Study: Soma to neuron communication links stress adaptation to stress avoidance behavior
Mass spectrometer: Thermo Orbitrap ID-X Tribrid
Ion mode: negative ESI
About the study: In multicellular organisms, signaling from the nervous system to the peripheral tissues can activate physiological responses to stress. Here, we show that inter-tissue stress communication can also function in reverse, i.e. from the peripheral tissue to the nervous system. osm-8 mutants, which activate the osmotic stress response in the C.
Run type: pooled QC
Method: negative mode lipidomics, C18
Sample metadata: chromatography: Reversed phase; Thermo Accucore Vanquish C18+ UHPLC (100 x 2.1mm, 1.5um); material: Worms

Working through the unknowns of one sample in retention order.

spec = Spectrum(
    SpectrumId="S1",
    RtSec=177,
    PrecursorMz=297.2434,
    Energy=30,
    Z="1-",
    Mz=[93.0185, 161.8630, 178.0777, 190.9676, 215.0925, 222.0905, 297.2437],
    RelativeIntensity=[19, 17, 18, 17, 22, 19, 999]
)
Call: Tentative composition C18H33O3-.

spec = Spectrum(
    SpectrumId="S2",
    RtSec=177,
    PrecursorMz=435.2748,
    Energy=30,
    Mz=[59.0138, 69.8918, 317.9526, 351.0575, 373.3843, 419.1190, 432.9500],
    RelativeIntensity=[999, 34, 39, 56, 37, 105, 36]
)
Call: Tentative composition C25H39O6-. A better scan would help confirm this. (p = 0.88) The spectrum may be mixed.
Peak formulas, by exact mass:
  59.0138 C2H3O2-

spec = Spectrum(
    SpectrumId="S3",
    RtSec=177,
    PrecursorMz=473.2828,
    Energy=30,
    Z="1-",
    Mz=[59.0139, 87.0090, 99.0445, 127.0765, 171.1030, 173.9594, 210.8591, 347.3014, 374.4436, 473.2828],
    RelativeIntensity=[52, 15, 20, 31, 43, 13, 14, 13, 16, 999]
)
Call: No formula scored well. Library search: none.

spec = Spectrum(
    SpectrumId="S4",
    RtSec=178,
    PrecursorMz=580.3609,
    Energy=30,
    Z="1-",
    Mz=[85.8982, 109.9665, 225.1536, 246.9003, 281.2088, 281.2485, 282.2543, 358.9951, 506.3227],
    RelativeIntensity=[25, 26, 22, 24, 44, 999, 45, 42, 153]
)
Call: Probably LPC 18:1, C26H52NO7P, as [M+CH3COO]-. (p = 0.87).
Peak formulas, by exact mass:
  281.2485 C18H33O2-

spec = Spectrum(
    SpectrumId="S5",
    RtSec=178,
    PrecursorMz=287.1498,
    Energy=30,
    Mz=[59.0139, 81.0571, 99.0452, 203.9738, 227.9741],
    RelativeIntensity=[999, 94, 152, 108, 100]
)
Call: Tentative composition C14H23O6-. (p = 0.62) The spectrum may be mixed.
Peak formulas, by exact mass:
  59.0139 C2H3O2-
  99.0452 C5H7O2- (loss of C9H16O4)

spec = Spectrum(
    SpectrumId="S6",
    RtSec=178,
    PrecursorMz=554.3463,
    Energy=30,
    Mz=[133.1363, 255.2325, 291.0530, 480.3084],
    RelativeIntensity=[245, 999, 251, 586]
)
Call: Tentative composition C26H53NO9P-. Likely class: Glycerophospholipids. (p = 0.87).
Peak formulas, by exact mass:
  255.2325 C16H31O2-
  480.3084 C23H47NO7P- (loss of C3H6O2)

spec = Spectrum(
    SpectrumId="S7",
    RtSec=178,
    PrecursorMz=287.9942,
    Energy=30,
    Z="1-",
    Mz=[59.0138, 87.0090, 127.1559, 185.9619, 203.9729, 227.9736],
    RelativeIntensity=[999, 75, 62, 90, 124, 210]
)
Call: Mass differences fit C2H4O2 to 227.9736. Ranked ion formulas (unconfirmed): C8H8N3O5P2- (79% of fragment height). Top candidate: [M-H]- of C8H9N3O5P2. Assuming C8H8N3O5P2-: peaks explained: 227.9736 C6H4N3O3P2-, 203.9729 C4H4N3O3P2-, 59.0138 C2H3O2-. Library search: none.

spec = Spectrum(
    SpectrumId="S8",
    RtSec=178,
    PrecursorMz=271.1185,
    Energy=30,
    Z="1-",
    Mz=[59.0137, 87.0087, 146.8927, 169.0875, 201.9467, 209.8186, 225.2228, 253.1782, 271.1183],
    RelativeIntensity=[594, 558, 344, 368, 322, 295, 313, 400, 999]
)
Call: The ion is C13H19O6-. A better scan would help confirm this. The spectrum may be mixed.

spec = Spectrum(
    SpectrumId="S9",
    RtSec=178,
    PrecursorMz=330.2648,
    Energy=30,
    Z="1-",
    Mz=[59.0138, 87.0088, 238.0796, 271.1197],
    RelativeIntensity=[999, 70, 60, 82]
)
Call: Likely formula C18H37NO4 ([M-H]-, ion C18H36NO4-). A better scan would help confirm this. (p = 0.73).
Peak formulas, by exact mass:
  59.0138 C2H3O2-
  87.0088 C3H3O3-

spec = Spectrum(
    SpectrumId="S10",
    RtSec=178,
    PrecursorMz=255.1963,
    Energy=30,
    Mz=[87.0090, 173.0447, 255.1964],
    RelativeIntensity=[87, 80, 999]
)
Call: Tentative composition C15H27O3-. (p = 0.59) The spectrum may be mixed.
Peak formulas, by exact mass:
  87.0090 C3H3O3- (loss of C12H24)
  255.1964 C15H27O3- (precursor)

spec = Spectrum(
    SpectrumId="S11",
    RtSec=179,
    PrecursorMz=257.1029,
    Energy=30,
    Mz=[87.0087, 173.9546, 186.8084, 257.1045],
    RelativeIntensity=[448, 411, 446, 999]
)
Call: The ion is C12H17O6-. A better scan would help confirm this. The spectrum may be mixed.

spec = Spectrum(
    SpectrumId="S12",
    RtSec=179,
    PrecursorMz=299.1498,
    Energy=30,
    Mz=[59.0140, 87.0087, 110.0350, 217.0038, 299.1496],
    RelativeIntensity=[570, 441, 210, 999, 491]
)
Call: Tentative composition C15H23O6-. This ion alone may not settle the call. The spectrum may be mixed.

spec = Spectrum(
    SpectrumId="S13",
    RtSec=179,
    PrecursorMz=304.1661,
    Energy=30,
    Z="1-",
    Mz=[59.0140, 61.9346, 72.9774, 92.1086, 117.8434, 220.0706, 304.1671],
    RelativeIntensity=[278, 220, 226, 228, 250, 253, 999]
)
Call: Tentative composition C16H22N3O3-. This ion alone may not settle the call.

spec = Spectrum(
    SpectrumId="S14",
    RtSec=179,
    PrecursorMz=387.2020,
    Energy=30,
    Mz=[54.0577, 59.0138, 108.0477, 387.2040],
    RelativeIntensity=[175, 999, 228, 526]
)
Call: Tentative composition C19H31O8-. (p = 0.80) The spectrum may be mixed.
Peak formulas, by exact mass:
  59.0138 C2H3O2-
  387.2040 C19H31O8- (precursor)

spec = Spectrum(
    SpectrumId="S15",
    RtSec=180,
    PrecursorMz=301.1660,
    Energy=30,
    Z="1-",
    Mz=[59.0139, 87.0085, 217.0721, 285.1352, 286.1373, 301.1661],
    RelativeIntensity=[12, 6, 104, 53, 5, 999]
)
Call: The ion is C15H25O6-. A better scan would help confirm this. (p = 0.91).
Peak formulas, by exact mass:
  59.0139 C2H3O2-
  87.0085 C3H3O3-
  217.0721 C9H13O6- (loss of C6H12)
  285.1352 C14H21O6- (loss of CH4)
  301.1661 C15H25O6- (precursor)

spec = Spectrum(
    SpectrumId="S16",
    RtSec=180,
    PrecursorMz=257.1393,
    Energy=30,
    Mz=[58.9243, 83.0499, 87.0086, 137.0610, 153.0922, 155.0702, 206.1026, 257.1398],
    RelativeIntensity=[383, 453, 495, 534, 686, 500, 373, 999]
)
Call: The ion is C13H21O5-. A better scan would help confirm this. (p = 0.96) The spectrum may be mixed.
Peak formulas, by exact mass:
  83.0499 C5H7O- (loss of C8H14O4)
  87.0086 C3H3O3- (loss of C10H18O2)
  137.0610 C8H9O2- (loss of C5H12O3)
  153.0922 C9H13O2- (loss of C4H8O3)
  257.1398 C13H21O5- (precursor)

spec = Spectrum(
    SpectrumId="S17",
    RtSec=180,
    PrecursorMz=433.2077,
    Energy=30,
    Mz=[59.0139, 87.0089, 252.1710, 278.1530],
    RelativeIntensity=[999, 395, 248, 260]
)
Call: The ion is C20H33O10-. A better scan would help confirm this. (p = 0.95).
Peak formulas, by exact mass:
  59.0139 C2H3O2-
  87.0089 C3H3O3-
  278.1530 C16H22O4-•

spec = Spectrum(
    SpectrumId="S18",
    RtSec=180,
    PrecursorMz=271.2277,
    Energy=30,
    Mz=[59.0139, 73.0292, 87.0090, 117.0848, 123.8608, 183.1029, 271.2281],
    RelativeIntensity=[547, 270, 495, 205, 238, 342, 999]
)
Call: The ion is C16H31O3-. A better scan would help confirm this. (p = 0.96) The spectrum may be mixed.
Peak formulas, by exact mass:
  59.0139 C2H3O2-
  73.0292 C3H5O2- (loss of C13H26O)
  87.0090 C3H3O3- (loss of C13H28)
  271.2281 C16H31O3- (precursor)

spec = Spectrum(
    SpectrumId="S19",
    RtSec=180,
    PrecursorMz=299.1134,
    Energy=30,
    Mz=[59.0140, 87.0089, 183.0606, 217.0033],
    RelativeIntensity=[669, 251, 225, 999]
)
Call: Tentative composition C14H19O7-. A better scan would help confirm this. The spectrum may be mixed.

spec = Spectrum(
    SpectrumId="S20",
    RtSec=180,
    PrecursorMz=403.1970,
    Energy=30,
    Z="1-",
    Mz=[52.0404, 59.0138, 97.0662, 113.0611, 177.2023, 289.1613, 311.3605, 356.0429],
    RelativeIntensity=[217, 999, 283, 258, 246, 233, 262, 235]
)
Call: The ion is C19H31O9-. A better scan would help confirm this. (p = 0.91) The spectrum may be mixed.
Peak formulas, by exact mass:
  59.0138 C2H3O2-
  97.0662 C6H9O-
  113.0611 C6H9O2-

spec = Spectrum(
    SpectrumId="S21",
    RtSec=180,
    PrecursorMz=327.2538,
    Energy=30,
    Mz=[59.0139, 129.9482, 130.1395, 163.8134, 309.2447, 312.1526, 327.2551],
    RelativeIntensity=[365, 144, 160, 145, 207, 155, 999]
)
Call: Tentative composition C19H35O4-. The spectrum may be mixed.

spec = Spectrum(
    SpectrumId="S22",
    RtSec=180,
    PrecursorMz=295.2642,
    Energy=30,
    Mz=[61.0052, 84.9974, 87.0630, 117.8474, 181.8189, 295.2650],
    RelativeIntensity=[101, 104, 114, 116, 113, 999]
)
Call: The ion is C19H35O2-. A better scan would help confirm this. The spectrum may be mixed.

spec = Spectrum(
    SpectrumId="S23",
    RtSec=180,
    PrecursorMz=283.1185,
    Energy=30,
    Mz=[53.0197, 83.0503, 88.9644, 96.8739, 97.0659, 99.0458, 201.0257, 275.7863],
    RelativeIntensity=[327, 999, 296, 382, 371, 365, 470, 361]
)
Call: Tentative composition C14H19O6-. The spectrum may be mixed.

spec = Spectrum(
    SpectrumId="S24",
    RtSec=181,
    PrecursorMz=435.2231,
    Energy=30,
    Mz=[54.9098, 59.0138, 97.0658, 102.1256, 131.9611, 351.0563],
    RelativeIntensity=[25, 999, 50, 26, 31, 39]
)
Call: Tentative composition C20H35O10-. (p = 0.71) The spectrum may be mixed.
Peak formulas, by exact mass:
  59.0138 C2H3O2-
  97.0658 C6H9O-

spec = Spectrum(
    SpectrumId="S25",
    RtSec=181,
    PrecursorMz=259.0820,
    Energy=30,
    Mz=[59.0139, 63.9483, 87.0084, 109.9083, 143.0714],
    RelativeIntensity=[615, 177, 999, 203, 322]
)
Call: Likely formula C11H16O7 ([M-H]-, ion C11H15O7-). (p = 0.72) The spectrum may be mixed.
Peak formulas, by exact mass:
  59.0139 C2H3O2-
  87.0084 C3H3O3- (loss of C8H12O4)
  143.0714 C7H11O3- (loss of C4H4O4)

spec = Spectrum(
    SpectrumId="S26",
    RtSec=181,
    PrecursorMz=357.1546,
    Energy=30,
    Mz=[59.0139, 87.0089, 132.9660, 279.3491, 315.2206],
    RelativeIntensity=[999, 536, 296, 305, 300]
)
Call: The ion is C17H25O8-. A better scan would help confirm this. (p = 0.96) The spectrum may be mixed.
Peak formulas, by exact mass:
  59.0139 C2H3O2-
  87.0089 C3H3O3-

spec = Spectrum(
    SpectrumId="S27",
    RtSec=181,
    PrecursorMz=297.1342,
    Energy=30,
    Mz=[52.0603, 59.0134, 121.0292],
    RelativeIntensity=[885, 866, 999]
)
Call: Tentative composition C15H21O6-. (p = 0.88) The spectrum may be mixed.
Peak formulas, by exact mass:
  59.0134 C2H3O2-
  121.0292 C7H5O2- (loss of C8H16O4)

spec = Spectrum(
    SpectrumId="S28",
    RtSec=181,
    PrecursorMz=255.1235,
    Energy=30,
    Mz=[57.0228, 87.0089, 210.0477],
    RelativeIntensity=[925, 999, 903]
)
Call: Tentative composition C13H19O5-. The spectrum may be mixed.

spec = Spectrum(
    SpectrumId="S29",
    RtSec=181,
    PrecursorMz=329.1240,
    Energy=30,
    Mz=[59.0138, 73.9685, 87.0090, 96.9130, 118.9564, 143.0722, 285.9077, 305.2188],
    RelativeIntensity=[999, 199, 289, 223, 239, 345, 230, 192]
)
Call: Tentative composition C15H21O8-. A better scan would help confirm this. (p = 0.80) The spectrum may be mixed.
Peak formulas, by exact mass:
  59.0138 C2H3O2-
  87.0090 C3H3O3-
  143.0722 C7H11O3- (loss of C8H10O5)
